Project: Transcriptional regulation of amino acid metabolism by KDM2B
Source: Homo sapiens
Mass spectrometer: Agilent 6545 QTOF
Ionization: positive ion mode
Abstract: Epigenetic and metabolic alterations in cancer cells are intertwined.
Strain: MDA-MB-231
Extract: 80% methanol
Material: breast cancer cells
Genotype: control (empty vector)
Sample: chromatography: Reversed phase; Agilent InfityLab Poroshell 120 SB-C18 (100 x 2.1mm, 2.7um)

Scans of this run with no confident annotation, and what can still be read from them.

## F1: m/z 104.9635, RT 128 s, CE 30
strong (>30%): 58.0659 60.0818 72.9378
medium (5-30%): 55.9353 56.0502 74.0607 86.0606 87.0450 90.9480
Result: Probably not a sample metabolite as such: iron adduct ion, FeCH5O2+.

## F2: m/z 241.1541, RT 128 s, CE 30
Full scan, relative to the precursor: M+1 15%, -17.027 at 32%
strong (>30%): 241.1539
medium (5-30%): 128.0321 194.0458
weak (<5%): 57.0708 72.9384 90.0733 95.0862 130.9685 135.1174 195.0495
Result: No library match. Formula: undetermined. Low-mass fragments fit 135.1174 C10H15+, 95.0862 C7H11+.

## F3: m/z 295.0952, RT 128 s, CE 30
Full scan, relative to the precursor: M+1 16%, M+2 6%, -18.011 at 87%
strong (>30%): 148.0425 [C5H10NO2S+] 185.0564 [C7H9N2O4+] 231.0975 [C9H15N2O5+] 267.8846
medium (5-30%): 74.0609 [C3H8NO+] 102.0375 [C4H8NS+] 116.0709 [C5H10NO2+] 152.0371 265.8673 285.8937
Result: Likely formula C10H18N2O6S ([M+H]+, ion C10H19N2O6S+). Class: Carboxylic acids and derivatives.

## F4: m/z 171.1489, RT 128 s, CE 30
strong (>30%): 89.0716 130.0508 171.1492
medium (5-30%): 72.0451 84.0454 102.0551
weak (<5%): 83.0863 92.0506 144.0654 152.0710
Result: Ion formula C9H19N2O+; adduct and structure open. This scan alone may not settle the call.

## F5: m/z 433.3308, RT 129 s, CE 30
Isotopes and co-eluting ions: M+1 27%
strong (>30%): 57.0709 [C4H9+] 71.0862 [C5H11+] 85.1016 [C6H13+] 149.0228
medium (5-30%): 123.0556 136.0623 158.0926 175.1204 273.1214 286.0004
Result: Tentatively CCCCCCCCCCOC(=O)c1ccccc1C(=O)OCCC(C)CC(C)(C)C or a related isomer (C27H44O4, [M+H]+). Class: Benzene and substituted derivatives. This scan alone may not settle the call.

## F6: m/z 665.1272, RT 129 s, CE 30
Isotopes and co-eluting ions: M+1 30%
strong (>30%): 170.0417 344.0576
medium (5-30%): 152.0320 [C5H7NNaO3+] 215.0153 [C3H7N2O9+] 345.0642
weak (<5%): 136.0624
Result: Best ion formula, uncertain: C22H30N2NaO20+.

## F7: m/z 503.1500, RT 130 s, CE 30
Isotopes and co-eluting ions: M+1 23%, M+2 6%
strong (>30%): 136.0758 [C8H10NO+] 165.0544 [C9H9O3+] 182.0821 [C9H12NO3+]
medium (5-30%): 84.0453 [C4H6NO+] 130.0508 [C5H8NO3+] 212.0559 [C9H10NO5+] 240.0495 258.0628 276.0733 [C10H14NO8+] 286.0555
Result: Best ion formula, uncertain: C20H27N2O13+.
Possible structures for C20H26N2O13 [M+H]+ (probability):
0.13 O=C(O)CCC(NC(=O)C(O)C(O)C(O)C(O)C(=O)O)C(=O)NC(Cc1ccc(O)cc1)C(=O)O (in silico)
0.87 not listed

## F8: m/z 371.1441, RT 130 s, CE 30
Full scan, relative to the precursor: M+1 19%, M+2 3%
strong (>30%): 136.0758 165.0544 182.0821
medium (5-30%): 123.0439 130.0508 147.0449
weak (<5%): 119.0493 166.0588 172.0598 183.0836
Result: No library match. Formula: undetermined. Low-mass fragments fit 136.0758 C8H10NO+, 130.0508 C5H8NO3+. Often a marker: 136.0758 (tyrosine immonium); isomers are possible.

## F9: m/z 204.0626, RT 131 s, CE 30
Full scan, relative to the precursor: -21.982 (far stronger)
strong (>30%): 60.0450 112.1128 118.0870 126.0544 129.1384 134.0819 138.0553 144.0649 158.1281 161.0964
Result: Ion formula C9H11NNaO3+; adduct and structure open. Another ion of the same compound would help confirm this.

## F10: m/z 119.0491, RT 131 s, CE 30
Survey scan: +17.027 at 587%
strong (>30%): 91.0550 [C7H7+] 119.0494 [C8H7O+ precursor]
medium (5-30%): 72.0817 74.0608
weak (<5%): 56.0506 56.9431 65.0394 86.0969 92.0579 102.0551
Result: Best ion formula, uncertain: C8H7O+.
Possible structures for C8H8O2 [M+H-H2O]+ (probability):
0.30 Phenylacetic acid, O=C(O)Cc1ccccc1
0.70 not listed

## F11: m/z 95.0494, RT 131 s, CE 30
strong (>30%): 95.0501 [C6H7O+ precursor]
medium (5-30%): 53.0395 [C4H5+] 67.0552 [C5H7+]
weak (<5%): 51.0236 [C4H3+] 55.0551 65.0394 [C5H5+] 68.0503 77.0389 [C6H5+] 81.0339 [C5H5O+]
Result: [M+H]+ of C6H6O; best candidate, uncertain: Phenol, Oc1ccccc1.
Possible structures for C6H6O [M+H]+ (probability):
0.66 Phenol, Oc1ccccc1
0.05 bicyclo[2.2.0]hex-5-en-2-one, O=C1CC2C=CC12
0.04 tricyclo[3.1.0.02,6]hexan-3-one, O=C1CC2C3C1C23
0.25 not listed

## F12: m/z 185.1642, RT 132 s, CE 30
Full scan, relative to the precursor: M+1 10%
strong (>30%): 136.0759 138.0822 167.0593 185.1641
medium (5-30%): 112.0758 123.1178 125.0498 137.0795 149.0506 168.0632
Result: Best ion formula, uncertain: C10H21N2O+. This scan alone may not settle the call. Much of the strong signal is not assigned to this ion.

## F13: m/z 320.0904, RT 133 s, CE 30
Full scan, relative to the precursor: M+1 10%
strong (>30%): 76.0223 [C2H6NS+] 88.0220 [C3H6NS+] 114.0551 [C5H8NO2+] 142.0497 [C6H8NO3+] 162.0215 179.0489 [C5H11N2O3S+] 191.0479
medium (5-30%): 84.0453 [C4H6NO+] 144.0110 [C5H6NO2S+] 174.0219 [C6H8NO3S+]
Result: Likely formula C11H17N3O6S ([M+H]+, ion C11H18N3O6S+).
Possible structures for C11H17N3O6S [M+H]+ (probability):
0.19 NC(CSCN1C(=O)CCC1C(=O)O)C(=O)NCC(=O)O
0.81 not listed

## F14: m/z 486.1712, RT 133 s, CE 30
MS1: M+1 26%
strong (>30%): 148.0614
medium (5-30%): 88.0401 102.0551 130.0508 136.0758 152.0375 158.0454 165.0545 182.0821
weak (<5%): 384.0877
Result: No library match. Formula: undetermined. Low-mass fragments fit 158.0454 C6H8NO4+, 148.0614 C5H10NO4+, 136.0758 C8H10NO+, 130.0508 C5H8NO3+, 102.0551 C4H8NO2+, 88.0401 C3H6NO2+. Often a marker: 136.0758 (tyrosine immonium); isomers are possible.

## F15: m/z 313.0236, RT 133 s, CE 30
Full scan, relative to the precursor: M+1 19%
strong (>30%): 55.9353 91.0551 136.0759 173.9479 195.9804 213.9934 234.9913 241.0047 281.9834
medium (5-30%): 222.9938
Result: Probably not a sample metabolite as such: iron adduct ion, FeC12H14N2O3Na+.

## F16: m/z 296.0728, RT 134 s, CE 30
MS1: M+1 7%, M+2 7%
strong (>30%): 76.0222 [C2H6NS+] 90.0554 [C3H8NO2+] 134.0098 [C4H8NS2+] 179.0306 [C5H11N2OS2+] 193.0647 [C6H13N2O3S+]
medium (5-30%): 100.0217 [C4H6NS+] 145.0426 [C5H9N2OS+] 162.0038 [C5H8NOS2+] 176.0377 [C6H10NO3S+] 207.0272 [C6H11N2O2S2+]
Result: Tentatively Cys-Cys-Ala, CC(NC(=O)C(CS)NC(=O)C(N)CS)C(=O)O or a related isomer (C9H17N3O4S2, [M+H]+). Class: Carboxylic acids and derivatives.
Possible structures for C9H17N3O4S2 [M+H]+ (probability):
0.61 Cys-Cys-Ala, CC(NC(=O)C(CS)NC(=O)C(N)CS)C(=O)O
0.39 not listed

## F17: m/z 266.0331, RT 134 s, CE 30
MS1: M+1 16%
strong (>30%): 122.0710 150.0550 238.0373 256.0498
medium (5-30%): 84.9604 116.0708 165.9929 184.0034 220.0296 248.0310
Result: Probably not a sample metabolite as such: calcium adduct ion, CaC10H12NO5+. This scan alone may not settle the call.

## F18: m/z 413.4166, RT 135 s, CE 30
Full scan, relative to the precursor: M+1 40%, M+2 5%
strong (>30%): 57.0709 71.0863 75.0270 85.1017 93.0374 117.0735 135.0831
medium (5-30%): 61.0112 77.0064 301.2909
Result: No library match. Formula: undetermined. Low-mass fragments fit 85.1017 C6H13+, 71.0863 C5H11+.

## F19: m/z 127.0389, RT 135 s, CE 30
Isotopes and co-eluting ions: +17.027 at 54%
strong (>30%): 127.0392 [C6H7O3+ precursor]
medium (5-30%): 55.0187 [C3H3O+] 71.0498 [C4H7O+] 82.0656 99.0442 [C5H7O2+] 109.0289 [C6H5O2+]
weak (<5%): 53.0397 [C4H5+] 81.0706 85.0511
Result: Ion formula C6H7O3+; adduct and structure open.

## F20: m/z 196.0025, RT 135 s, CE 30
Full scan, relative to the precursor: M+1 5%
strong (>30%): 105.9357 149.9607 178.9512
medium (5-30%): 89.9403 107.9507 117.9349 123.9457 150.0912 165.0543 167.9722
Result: Reads as inorganic or metal-containing ion.

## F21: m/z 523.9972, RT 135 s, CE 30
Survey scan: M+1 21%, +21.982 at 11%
strong (>30%): 152.0570 [C5H6N5O+]
medium (5-30%): 97.0292 [C5H5O2+]
weak (<5%): 136.0623
Result: [M+H]+ of C10H16N5O14P3; probably Guanosine triphosphate, Nc1nc2c(ncn2C2OC(COP(=O)(O)OP(=O)(O)OP(=O)(O)O)C(O)C2O)c(=O)[nH]1 or a near isomer. Class: Purine nucleotides.
Possible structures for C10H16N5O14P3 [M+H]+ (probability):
0.34 Guanosine triphosphate, Nc1nc2c(ncn2C2OC(COP(=O)(O)OP(=O)(O)OP(=O)(O)O)C(O)C2O)c(=O)[nH]1
0.07 8-hydroxy-ATP, Nc1ncnc2c1nc(O)n2C1OC(COP(=O)(O)OP(=O)(O)OP(=O)(O)O)C(O)C1O
0.06 Nc1ncnc2c1N1OC1N2C1OC(COP(=O)(O)OP(=O)(O)OP(=O)(O)O)C(O)C1O
0.04 N=c1nc(O)c2ncn(C3OC(COP(=O)(O)OP(=O)(O)O)C(OP(=O)(O)O)C3O)c2[nH]1
0.49 not listed

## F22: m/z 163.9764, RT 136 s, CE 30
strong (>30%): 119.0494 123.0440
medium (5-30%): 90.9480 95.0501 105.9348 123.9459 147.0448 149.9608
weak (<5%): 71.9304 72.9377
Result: Reads as inorganic or metal-containing ion.

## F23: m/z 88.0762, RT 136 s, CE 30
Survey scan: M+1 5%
strong (>30%): 88.0762 [C4H10NO+ precursor]
medium (5-30%): 70.0661 [C4H8N+]
weak (<5%): 56.0502 68.0503 69.0706 69.9339 71.0135 72.0451 [C3H6NO+] 72.9986
Result: Ion formula C4H10NO+; adduct and structure open.
Possible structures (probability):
0.28 Diethanolamine, OCCNCCO as [M+H-H2O]+
0.05 1,2-dimethylaziridin-2-ol, CN1CC1(C)O as [M+H]+
0.04 2-(1-Aziridinyl)ethanol, OCCN1CC1 as [M+H]+
0.63 not listed

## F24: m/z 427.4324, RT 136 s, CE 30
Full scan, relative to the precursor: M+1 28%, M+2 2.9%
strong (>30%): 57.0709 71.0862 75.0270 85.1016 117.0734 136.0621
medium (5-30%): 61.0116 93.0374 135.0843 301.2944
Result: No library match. Formula: undetermined. Low-mass fragments fit 136.0621 C5H6N5+, 85.1016 C6H13+, 71.0862 C5H11+. Often a marker: 136.0621 (protonated adenine); isomers are possible.

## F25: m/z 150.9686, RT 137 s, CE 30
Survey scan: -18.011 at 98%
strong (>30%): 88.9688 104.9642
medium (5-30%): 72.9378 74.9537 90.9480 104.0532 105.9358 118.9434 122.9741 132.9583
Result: Reads as inorganic or metal-containing ion.

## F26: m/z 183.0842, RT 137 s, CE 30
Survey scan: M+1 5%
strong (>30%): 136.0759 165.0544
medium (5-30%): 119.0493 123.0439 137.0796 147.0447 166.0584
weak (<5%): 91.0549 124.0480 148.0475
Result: [M+H]+ of C9H11NO3, probably Tyrosine, NC(Cc1ccc(O)cc1)C(=O)O. Class: Carboxylic acids and derivatives. What was isolated is the M+1 isotope of that ion.

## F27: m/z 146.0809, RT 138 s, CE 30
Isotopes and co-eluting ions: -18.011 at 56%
strong (>30%): 56.0506 [C3H6N+] 70.0789 72.0817 [C4H10N+] 119.0494 128.0706 [C6H10NO2+] 146.0823 [C6H12NO3+ precursor]
medium (5-30%): 81.0339 [C5H5O+] 84.0453 [C4H6NO+] 84.9604 129.0550 [C6H9O3+]
Result: Best ion formula, uncertain: C6H12NO3+.
Possible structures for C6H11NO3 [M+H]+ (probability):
0.07 6-amino-2-oxohexanoic acid, NCCCCC(=O)C(=O)O
0.07 3,4-dihydroxy-3,5-dimethylpyrrolidin-2-one, CC1NC(=O)C(C)(O)C1O
0.03 2-hydroxy-3,5,5-trimethyl-1,3-oxazolidin-4-one, CN1C(=O)C(C)(C)OC1O
0.83 not listed

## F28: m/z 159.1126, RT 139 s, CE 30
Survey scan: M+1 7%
strong (>30%): 72.0451 [C3H6NO+] 114.0553 [C5H8NO2+]
medium (5-30%): 159.1137 [C7H15N2O2+ precursor]
weak (<5%): 70.0295 [C3H4NO+] 72.9379 130.9817 131.9739 141.9585 144.9985
Result: Tentatively N,N-dimethylmorpholine-4-carboxamide, CN(C)C(=O)N1CCOCC1 or a related isomer (C7H14N2O2, [M+H]+).
Possible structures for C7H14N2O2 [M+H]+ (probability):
0.40 N,N-dimethylmorpholine-4-carboxamide, CN(C)C(=O)N1CCOCC1
0.60 not listed

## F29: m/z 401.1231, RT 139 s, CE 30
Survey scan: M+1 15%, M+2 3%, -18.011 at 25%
strong (>30%): 97.0290 [C5H5O2+] 136.0622 [C5H6N5+]
medium (5-30%): 134.0276 [C4H8NO2S+] 150.0219 266.0687 [C13H8N5O2+]
weak (<5%): 88.0222 [C3H6NS+] 98.0321 99.0450 300.0783 401.1254 [C14H21N6O6S+ precursor]
Result: [M+H]+ of C14H20N6O6S; best candidate, uncertain: Nc1ncnc2c1ncn2C1OC(CS(=O)CCC(N)C(=O)O)C(O)C1O.
Possible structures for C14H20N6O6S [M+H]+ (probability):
0.64 Nc1ncnc2c1ncn2C1OC(CS(=O)CCC(N)C(=O)O)C(O)C1O
0.36 not listed

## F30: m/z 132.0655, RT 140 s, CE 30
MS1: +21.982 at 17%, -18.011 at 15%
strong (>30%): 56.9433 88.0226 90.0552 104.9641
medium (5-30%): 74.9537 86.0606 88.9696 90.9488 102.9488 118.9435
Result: Likely formula C5H9NO3 ([M+H]+, ion C5H10NO3+). Much of the strong signal is not assigned to this ion.

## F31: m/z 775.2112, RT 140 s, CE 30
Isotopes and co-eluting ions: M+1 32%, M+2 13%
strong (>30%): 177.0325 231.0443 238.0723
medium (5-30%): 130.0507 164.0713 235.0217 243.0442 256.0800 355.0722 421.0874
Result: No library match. Formula: undetermined. Low-mass fragments fit 130.0507 C5H8NO3+.

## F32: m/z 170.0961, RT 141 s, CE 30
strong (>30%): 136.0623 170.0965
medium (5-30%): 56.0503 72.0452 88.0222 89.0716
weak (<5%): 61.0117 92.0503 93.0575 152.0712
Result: Ion formula C12H12N+; adduct and structure open. This scan alone may not settle the call.

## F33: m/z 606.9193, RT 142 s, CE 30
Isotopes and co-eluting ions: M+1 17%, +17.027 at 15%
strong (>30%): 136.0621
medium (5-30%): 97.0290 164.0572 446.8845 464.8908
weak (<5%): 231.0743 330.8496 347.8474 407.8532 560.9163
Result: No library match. Formula: undetermined. Low-mass fragments fit 164.0572 C6H6N5O+, 136.0621 C5H6N5+, 97.0290 C5H5O2+. Often a marker: 136.0621 (protonated adenine); isomers are possible.

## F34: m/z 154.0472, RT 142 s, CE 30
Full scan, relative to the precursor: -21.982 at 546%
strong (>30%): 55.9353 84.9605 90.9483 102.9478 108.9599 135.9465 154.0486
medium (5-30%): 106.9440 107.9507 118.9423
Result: Ion formula C5H9NNaO3+; adduct and structure open. Another ion of the same compound would help confirm this. Much of the strong signal is not assigned to this ion.
